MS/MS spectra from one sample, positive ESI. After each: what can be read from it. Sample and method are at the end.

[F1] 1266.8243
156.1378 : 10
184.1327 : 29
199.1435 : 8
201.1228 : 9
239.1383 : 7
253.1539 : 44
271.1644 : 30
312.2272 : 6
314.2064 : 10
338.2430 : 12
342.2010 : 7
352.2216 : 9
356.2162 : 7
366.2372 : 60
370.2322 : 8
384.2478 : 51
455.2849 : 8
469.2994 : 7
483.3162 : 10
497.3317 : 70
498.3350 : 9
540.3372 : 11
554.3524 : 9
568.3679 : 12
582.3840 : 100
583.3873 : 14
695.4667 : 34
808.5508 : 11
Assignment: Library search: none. No confident formula. Fragments with one fitting formula: 156.1378 C9H18NO+. Retention time: 8.3 min.

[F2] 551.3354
57.0700 : 23 = C4H9+
67.0542 : 37 = C5H7+
69.0698 : 24 = C5H9+
71.0854 : 15 = C5H11+
73.0647 : 21 = C4H9O+
79.0541 : 16 = C6H7+
81.0697 : 63 = C6H9+
83.0853 : 16 = C6H11+
93.0697 : 35 = C7H9+
95.0489 : 42 = C6H7O+
95.0853 : 54 = C7H11+
97.0646 : 14 = C6H9O+
107.0853 : 33 = C8H11+
109.1009 : 100 = C8H13+
119.0852 : 29 = C9H11+
121.1009 : 28
123.1165 : 19 = C9H15+
133.1009 : 14 = C10H13+
135.1165 : 37 = C10H15+
137.0958 : 51 = C9H13O+
153.1270 : 37 = C10H17O+
177.1633 : 32 = C13H21+
195.1738 : 16 = C13H23O+
199.1113 : 23 = C14H15O+
227.1061 : 17 = C15H15O2+
245.1166 : 46 = C15H17O3+
307.2261 : 25 = C19H31O3+
551.3347 : 42 = C34H47O6+ precursor
Assignment: Ion formula probably C34H47O6+. Retention time: 8.4 min.

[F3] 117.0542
57.0336 : 100 = C3H5O+ (C2H4O2 lost)
57.0700 : 6
61.0285 : 19 = C2H5O2+ (C3H4O lost)
117.0543 : 39 = C5H9O3+ precursor
Assignment: C5H9O3+; most likely C5H8O3 as [M+H]+. No structure assigned. Retention time: 8.1 min.

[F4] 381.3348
55.0544 : 11 = C4H7+
57.0700 : 15 = C4H9+
67.0542 : 19 = C5H7+
69.0698 : 34 = C5H9+
71.0854 : 10 = C5H11+
81.0697 : 98 = C6H9+
83.0853 : 39 = C6H11+
93.0696 : 11 = C7H9+
95.0853 : 100 = C7H11+
97.1010 : 31 = C7H13+
107.0853 : 23 = C8H11+
109.1010 : 57 = C8H13+
111.1166 : 12 = C8H15+
121.1009 : 26
123.0801 : 11 = C8H11O+
123.1165 : 25 = C9H15+
127.0750 : 13 = C7H11O2+
135.1165 : 15 = C10H15+
149.0958 : 10 = C10H13O+
149.1321 : 9 = C11H17+
163.1113 : 11 = C11H15O+
167.1062 : 22 = C10H15O2+
181.1219 : 16 = C11H17O2+
195.1376 : 14 = C12H19O2+
221.2259 : 16 = C16H29+
235.2413 : 8 = C17H31+
239.2365 : 25 = C16H31O+
363.3247 : 41 = C24H43O2+ (H2O lost)
Assignment: A weak lead: FA 24:2;O, C24H44O3, [M+H]+. Retention time: 8.3 min.

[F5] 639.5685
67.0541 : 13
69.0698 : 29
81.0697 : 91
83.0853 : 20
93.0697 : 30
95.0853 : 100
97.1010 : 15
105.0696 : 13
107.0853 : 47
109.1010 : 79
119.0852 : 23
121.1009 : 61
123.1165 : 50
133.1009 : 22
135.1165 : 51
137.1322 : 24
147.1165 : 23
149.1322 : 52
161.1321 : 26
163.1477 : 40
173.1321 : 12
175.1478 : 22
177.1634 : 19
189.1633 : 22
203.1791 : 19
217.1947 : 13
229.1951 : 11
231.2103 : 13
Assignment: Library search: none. Ranked ion formulas (unconfirmed): C43H75O3+ (score 0.81, explains 100%). Top candidate: [M+H]+ of C43H74O3. Under C43H75O3+: main product ions: 231.2103 C17H27+, 229.1951 C17H25+, 217.1947 C16H25+, 203.1791 C15H23+, 189.1633 C14H21+, 177.1634 C13H21+, 175.1478 C13H19+, 173.1321 C13H17+, 163.1477 C12H19+, 161.1321 C12H17+, 149.1322 C11H17+, 147.1165 C11H15+, 137.1322 C10H17+, 135.1165 C10H15+, 133.1009 C10H13+, 123.1165 C9H15+, 119.0852 C9H11+, 109.1010 C8H13+, 107.0853 C8H11+, 105.0696 C8H9+, 97.1010 C7H13+, 95.0853 C7H11+, 93.0697 C7H9+, 83.0853 C6H11+, 81.0697 C6H9+, 69.0698 C5H9+, 67.0541 C5H7+. Retention time: 8.3 min.

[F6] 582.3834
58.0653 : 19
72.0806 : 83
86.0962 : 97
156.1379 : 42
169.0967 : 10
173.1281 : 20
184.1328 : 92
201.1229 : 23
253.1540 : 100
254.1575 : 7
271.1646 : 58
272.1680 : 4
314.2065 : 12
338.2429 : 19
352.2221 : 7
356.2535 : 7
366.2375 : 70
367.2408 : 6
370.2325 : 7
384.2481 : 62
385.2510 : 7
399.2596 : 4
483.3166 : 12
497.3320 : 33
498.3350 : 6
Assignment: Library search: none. Ranked ion formulas (unconfirmed): C29H52N5O7+ (score 0.17, explains 100%). Fragments with one fitting formula: 173.1281 C8H17N2O2+, 169.0967 C8H13N2O2+, 156.1379 C9H18NO+, 86.0962 C5H12N+, 72.0806 C4H10N+, 58.0653 C3H8N+. Retention time: 8.2 min.

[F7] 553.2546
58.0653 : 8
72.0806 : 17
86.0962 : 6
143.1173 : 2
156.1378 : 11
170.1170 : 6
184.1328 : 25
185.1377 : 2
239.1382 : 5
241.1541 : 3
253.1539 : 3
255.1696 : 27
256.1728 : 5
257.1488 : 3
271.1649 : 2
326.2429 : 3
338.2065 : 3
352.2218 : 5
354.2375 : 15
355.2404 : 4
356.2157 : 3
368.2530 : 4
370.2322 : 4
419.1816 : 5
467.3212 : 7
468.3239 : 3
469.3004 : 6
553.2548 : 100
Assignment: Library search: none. No confident formula. Fragments with one fitting formula: 170.1170 C9H16NO2+, 156.1378 C9H18NO+, 143.1173 C7H15N2O+, 86.0962 C5H12N+, 72.0806 C4H10N+, 58.0653 C3H8N+. Retention time: 8.2 min.

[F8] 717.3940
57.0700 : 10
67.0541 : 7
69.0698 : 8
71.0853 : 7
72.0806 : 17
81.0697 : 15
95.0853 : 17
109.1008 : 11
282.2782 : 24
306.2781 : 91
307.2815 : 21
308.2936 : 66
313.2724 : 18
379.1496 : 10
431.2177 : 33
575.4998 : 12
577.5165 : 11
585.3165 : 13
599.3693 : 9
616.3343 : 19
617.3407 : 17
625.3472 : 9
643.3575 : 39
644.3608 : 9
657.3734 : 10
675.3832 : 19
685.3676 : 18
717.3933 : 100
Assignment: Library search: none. Ranked ion formulas (unconfirmed): C38H57N2O11+ (score 0.23, explains 88%). Losses from the precursor: CH4O to 685.3676, C2H2O to 675.3832, C2H4O2 to 657.3734. Fragments with one fitting formula: 109.1008 C8H13+, 95.0853 C7H11+, 81.0697 C6H9+, 72.0806 C4H10N+, 71.0853 C5H11+, 69.0698 C5H9+, 67.0541 C5H7+, 57.0700 C4H9+. Retention time: 8.4 min.

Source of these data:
Species: Alternaria
Instrument: Q Exactive
Study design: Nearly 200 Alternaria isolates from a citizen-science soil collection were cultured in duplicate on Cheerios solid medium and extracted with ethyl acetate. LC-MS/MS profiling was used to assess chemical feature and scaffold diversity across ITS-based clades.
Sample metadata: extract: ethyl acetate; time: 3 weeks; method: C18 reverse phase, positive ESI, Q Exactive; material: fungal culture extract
Dataset: Chemical and Genetic Fungal Diversity
